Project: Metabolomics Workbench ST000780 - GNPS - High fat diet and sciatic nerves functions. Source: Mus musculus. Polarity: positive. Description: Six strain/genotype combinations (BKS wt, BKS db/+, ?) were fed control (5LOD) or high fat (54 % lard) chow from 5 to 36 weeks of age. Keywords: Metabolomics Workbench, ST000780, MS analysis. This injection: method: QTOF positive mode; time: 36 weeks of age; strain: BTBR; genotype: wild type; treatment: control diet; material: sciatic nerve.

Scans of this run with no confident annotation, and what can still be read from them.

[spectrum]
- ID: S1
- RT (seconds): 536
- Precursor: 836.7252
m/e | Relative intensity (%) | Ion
836.7141 | 100 | 
547.4694 | 94 | C35H63O4+
575.5006 | 48 | C37H67O4+
801.6912 | 36 | 
519.4376 | 20 | 
549.4843 | 18 | 
819.7006 | 14 | 
545.4555 | 13 | 
565.4736 | 11 | C34H63NO5+•
537.4164 | 9 | C32H57O6+
563.4313 | 7 | 
577.5157 | 7 | C37H69O4+
573.4839 | 6 | 
564.4707 | 5 | 
Interpretation: Ion formula probably C51H98NO7+.

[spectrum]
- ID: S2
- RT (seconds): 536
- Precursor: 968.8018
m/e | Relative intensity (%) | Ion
282.2780 | 100 | C18H36NO+
589.5496 | 58 | 
327.0773 | 45 | 
774.5915 | 40 | 
700.5182 | 25 | 
607.5538 | 18 | 
774.6387 | 15 | C44H89NO7P+
491.3677 | 13 | 
344.1018 | 13 | C15H21O7P+•
561.5180 | 12 | 
310.3077 | 11 | 
465.3726 | 9 | 
547.4760 | 8 | C35H63O4+
588.5375 | 7 | C38H70NO3+
Interpretation: Ion formula probably C57H111NO8P+.
Ranked candidates for C57H110NO8P [M+H]+: CCCCCCCCC=CCCCCCCCC(=O)OC(COC=CCCCCCCCCCCCCCCCC)COP(=O)(O)OCCNC(=O)CCCCCCCCCCCCCCC, p=47%; none of these, p=53%

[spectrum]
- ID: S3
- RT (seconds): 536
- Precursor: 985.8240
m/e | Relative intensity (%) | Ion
968.7983 | 100 | 
282.2780 | 71 | C18H36NO+
589.5500 | 49 | 
985.8124 | 18 | 
700.5219 | 15 | 
791.6262 | 12 | C43H88N2O8P+
310.3068 | 10 | 
561.5195 | 8 | 
307.3030 | 4 | 
Interpretation: Ion formula probably C57H114N2O8P+. This ion alone may not settle the call.

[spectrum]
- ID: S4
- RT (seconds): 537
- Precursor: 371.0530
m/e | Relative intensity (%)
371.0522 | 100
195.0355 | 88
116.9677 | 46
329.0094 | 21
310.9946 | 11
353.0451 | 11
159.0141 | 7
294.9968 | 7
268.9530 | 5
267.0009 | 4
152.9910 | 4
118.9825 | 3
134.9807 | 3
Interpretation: Likely metal adduct ion.

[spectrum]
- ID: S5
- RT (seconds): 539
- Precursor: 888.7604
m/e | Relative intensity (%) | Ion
853.7255 | 100 | C55H97O6+
888.7480 | 62 | 
599.5017 | 27 | C39H67O4+
573.4863 | 27 | C37H65O4+
689.6430 | 16 | C45H85O4+
830.6584 | 14 | 
571.4700 | 12 | C37H63O4+
575.4994 | 12 | 
871.7339 | 11 | C55H99O7+
703.6527 | 11 | C45H85NO4+•
601.5172 | 4 | C39H69O4+
835.7122 | 4 | 
Interpretation: C55H102NO7+; most likely C55H98O7 as [M+NH4]+. No structure assigned. Likely class: Glycerolipids.

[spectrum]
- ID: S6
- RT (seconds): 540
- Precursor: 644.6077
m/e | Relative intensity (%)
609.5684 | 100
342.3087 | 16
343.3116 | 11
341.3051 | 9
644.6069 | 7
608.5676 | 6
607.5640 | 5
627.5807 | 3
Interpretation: Ion formula C39H80NO5+; adduct and structure open. Likely class: Glycerolipids. What was isolated is the M+2 isotope of that ion.

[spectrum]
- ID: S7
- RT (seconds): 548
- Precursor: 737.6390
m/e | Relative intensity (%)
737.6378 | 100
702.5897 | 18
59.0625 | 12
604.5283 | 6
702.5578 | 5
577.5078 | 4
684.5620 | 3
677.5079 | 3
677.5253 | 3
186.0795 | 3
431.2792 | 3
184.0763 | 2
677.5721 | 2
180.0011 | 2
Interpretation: Ion formula C44H85N2O6+; adduct and structure open. This ion alone may not settle the call.

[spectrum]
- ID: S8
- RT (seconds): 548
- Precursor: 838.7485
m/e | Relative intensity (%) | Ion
549.4855 | 100 | C35H65O4+
547.4698 | 48 | 
803.7108 | 18 | C51H95O6+
821.7205 | 17 | C51H97O7+
521.4533 | 9 | 
575.5043 | 7 | 
779.6128 | 6 | 
577.5159 | 6 | C37H69O4+
551.4981 | 4 | 
Interpretation: C51H100NO7+; most likely C51H96O7 as [M+NH4]+. No structure assigned. Likely class: Glycerolipids.

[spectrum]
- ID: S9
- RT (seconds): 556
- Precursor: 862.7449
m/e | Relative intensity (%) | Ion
862.7442 | 100 | C53H100NO7+ precursor
591.4964 | 62 | C37H67O5+
563.4655 | 40 | C35H63O5+
575.5015 | 36 | C37H67O4+
589.4809 | 20 | C37H65O5+
845.7142 | 9 | 
549.4841 | 9 | 
547.4708 | 5 | C35H63O4+
565.4802 | 5 | C35H65O5+
617.5118 | 3 | C39H69O5+
603.5330 | 2 | C39H71O4+
Interpretation: C53H100NO7+; most likely C53H96O7 as [M+NH4]+. No structure assigned. Likely class: Glycerolipids.

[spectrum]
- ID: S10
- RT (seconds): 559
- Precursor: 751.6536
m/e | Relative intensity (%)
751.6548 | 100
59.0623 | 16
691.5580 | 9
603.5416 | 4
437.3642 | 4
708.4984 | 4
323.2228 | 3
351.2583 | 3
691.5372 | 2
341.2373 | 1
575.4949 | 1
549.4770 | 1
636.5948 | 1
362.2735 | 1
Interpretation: Ion formula C45H87N2O6+; adduct and structure open. This ion alone may not settle the call.

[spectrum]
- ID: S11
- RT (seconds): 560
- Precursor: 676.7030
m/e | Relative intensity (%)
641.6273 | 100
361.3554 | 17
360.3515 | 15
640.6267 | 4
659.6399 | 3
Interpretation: Likely inorganic or metal-containing ion.

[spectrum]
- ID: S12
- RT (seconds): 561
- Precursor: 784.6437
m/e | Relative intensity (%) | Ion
784.6483 | 100 | C47H87NNaO6+ precursor
766.6536 | 40 | 
590.4542 | 24 | 
604.6046 | 17 | 
504.3437 | 10 | C28H49NaO6+•
264.2675 | 10 | 
702.6075 | 7 | C44H80NO5+
696.5793 | 6 | 
321.2120 | 6 | 
586.5992 | 6 | 
337.2397 | 6 | C20H33O4+
184.0724 | 4 | C10H11NNaO+
395.3488 | 2 | C23H48NaO3+
622.6122 | 2 | C40H80NO3+
Interpretation: Ion formula probably C47H87NNaO6+. This ion alone may not settle the call.

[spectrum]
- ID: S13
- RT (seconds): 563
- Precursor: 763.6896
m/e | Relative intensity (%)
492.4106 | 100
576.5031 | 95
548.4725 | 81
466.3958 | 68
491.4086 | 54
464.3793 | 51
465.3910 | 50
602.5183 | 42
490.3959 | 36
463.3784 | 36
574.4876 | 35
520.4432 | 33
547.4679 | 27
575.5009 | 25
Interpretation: Ion formula C47H91N2O5+; adduct and structure open. This ion alone may not settle the call.

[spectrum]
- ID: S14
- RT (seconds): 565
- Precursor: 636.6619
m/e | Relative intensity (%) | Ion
636.6618 | 100 | C42H86NO2+ precursor
618.6498 | 31 | 
268.2986 | 25 | C18H38N+
368.3883 | 9 | C24H50NO+
286.3113 | 4 | C18H40NO+
601.5186 | 1 | 
Interpretation: Ion formula C42H86NO2+; adduct and structure open.

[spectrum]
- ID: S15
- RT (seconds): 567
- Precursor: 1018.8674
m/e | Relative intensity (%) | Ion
1018.8602 | 100 | C62H116NO9+ precursor
1000.8503 | 72 | C62H114NO8+
574.5496 | 12 | 
894.6890 | 4 | 
262.2536 | 4 | C18H32N+
556.5404 | 3 | 
427.3053 | 3 | C24H43O6+
264.2678 | 3 | 
592.5645 | 2 | 
Interpretation: C62H116NO9+; most likely C62H115NO9 as [M+H]+. No structure assigned.
Ranked candidates for C62H115NO9 [M+H]+: CCCCCCC=CCCCCCCCCCC(=O)OC1C(OCC(NC(=O)CCCCCCCCCC=CCCCCCCCC)C(O)C=CCCCCCCCCCCCCC)OC(CO)C(O)C1O (in silico), p=16%; CCCCCCCCC=CCCCCCCCCCC(=O)NC(COC1OC(COC(=O)CCCCCCCC=CCCCCCCCC)C(O)C(O)C1O)C(O)C=CCCCCCCCCCCCCC (in silico), p=4%; none of these, p=80%

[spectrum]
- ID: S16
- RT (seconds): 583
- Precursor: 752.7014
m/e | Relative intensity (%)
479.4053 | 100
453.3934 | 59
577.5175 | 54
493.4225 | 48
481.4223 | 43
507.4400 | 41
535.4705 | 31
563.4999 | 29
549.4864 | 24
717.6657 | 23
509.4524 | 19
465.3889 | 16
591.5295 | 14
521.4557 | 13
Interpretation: Ion formula probably C47H92NO5+. What was isolated is the M+2 isotope of that ion.

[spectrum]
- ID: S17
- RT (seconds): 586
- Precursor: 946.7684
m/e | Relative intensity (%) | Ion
946.7689 | 100 | C57H104NO9+ precursor
601.5186 | 21 | C39H69O4+
491.3733 | 12 | C30H51O5+
493.3875 | 11 | C30H53O5+
801.6819 | 10 | 
790.6453 | 9 | 
783.6446 | 9 | 
761.6510 | 8 | C44H89O9+
503.4094 | 6 | C32H55O4+
501.3935 | 5 | C32H53O4+
603.5312 | 4 | C39H71O4+
505.4255 | 4 | C32H57O4+
789.6500 | 3 | C48H87NO7+•
599.5000 | 3 | C39H67O4+
Interpretation: Ion formula probably C57H104NO9+. This spectrum alone may not be enough to confirm it.

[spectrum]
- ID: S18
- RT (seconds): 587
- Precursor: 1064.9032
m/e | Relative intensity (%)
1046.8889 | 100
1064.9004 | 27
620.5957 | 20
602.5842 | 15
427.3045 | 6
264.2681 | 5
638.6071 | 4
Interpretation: C64H122NO10+; most likely C64H121NO10 as [M+H]+. No structure assigned.

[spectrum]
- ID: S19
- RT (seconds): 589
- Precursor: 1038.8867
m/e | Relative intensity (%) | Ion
1020.8773 | 100 | C62H118NO9+
1038.8876 | 25 | C62H120NO10+ precursor
602.5862 | 16 | C40H76NO2+
620.5976 | 14 | C40H78NO3+
844.6760 | 9 | 
264.2687 | 5 | C18H34N+
739.6265 | 4 | 
Interpretation: C62H120NO10+; most likely C62H119NO10 as [M+H]+. No structure assigned. Likely class: Sphingolipids.
Ranked candidates for C62H119NO10 [M+H]+: CCCCCCCCCCCCCC=CC(O)C(COC1OC(CO)C(O)C(O)C1OC(=O)CCCCCCCCCCCCCCC)NC(=O)C(O)CCCCCCCCCCCCCCCCCCCC, p=30%; CCCCCCCCCCCC=CC(O)C(COC1OC(CO)C(O)C(O)C1OC(=O)CCCCCCCCCCCCCCC)NC(=O)C(O)CCCCCCCCCCCCCCCCCCCCCC, p=6%; none of these, p=64%

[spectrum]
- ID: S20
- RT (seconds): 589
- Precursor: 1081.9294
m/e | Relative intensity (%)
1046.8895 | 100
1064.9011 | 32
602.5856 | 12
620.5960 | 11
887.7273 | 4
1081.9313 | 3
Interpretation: Ion formula C64H125N2O10+; adduct and structure open.

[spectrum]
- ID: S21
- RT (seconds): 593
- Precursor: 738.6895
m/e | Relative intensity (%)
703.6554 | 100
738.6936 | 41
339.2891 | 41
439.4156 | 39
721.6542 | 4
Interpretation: Ion formula C46H92NO5+; adduct and structure open. This scan alone may not settle the call.

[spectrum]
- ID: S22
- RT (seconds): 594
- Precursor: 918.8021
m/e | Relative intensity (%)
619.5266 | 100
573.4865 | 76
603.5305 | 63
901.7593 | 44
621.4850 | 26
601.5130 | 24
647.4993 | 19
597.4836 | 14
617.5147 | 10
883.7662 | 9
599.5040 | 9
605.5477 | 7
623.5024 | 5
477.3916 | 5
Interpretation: Ion formula probably C57H108NO7+.

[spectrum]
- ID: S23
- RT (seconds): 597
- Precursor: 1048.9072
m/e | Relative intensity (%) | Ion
1030.8950 | 100 | C64H120NO8+
1048.9067 | 47 | C64H122NO9+ precursor
604.6020 | 13 | C40H78NO2+
264.2693 | 7 | C18H34N+
630.6169 | 6 | C42H80NO2+
586.5908 | 5 | C40H76NO+
Interpretation: Ion formula probably C64H122NO9+. Likely class: Sphingolipids.

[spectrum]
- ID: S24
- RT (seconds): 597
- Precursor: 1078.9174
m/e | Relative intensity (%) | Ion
1060.9072 | 100 | C65H122NO9+
1078.9197 | 30 | C65H124NO10+ precursor
616.6005 | 16 | C41H78NO2+
634.6097 | 13 | C41H80NO3+
264.2686 | 4 | 
Interpretation: C65H124NO10+; most likely C65H123NO10 as [M+H]+. No structure assigned. Likely class: Sphingolipids.
Ranked candidates for C65H123NO10 [M+H]+: CCCCCCC=CCCCCCCCCCC(=O)OC1C(OCC(NC(=O)C(O)CCCCCCCCCCCCCCCCCCCCCC)C(O)C=CCCCCCCCCCCCC)OC(CO)C(O)C1O, p=23%; CCCCCCCCC=CCCCCCCCC(=O)OC1C(OCC(NC(=O)C(O)CCCCCCCCCCCCCCCCCCCCC)C(O)C=CCCCCCCCCCCCCC)OC(CO)C(O)C1O (in silico), p=3%; none of these, p=74%

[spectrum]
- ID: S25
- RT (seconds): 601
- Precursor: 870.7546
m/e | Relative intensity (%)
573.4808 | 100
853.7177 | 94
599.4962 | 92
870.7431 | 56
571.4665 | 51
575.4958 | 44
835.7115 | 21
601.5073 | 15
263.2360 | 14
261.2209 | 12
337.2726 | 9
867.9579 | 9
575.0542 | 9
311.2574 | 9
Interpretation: Ion formula C55H100NO6+; adduct and structure open.

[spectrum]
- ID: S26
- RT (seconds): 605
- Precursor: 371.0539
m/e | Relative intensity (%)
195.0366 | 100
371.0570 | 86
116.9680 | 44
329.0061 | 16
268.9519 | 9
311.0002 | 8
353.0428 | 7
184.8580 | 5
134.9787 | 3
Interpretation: Likely metal adduct ion.

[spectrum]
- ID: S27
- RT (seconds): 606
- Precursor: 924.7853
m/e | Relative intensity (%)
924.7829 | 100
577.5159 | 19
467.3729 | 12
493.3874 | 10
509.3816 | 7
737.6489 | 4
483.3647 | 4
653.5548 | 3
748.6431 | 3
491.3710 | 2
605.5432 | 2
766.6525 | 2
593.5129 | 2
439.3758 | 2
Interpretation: Ion formula probably C59H104NO6+.

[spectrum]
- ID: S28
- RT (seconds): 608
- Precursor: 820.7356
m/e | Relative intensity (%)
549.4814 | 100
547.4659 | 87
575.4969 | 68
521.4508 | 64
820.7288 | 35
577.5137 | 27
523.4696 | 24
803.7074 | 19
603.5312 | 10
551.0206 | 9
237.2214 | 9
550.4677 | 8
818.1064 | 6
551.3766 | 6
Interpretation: Ion formula C51H98NO6+; adduct and structure open. This scan alone may not settle the call. Much of the strong signal is not assigned to this ion.

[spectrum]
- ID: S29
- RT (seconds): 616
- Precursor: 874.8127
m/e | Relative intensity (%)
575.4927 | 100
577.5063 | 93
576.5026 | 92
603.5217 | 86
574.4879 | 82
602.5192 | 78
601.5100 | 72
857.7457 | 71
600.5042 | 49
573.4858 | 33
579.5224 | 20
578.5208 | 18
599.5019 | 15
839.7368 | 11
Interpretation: Ion formula probably C56H108NO5+.
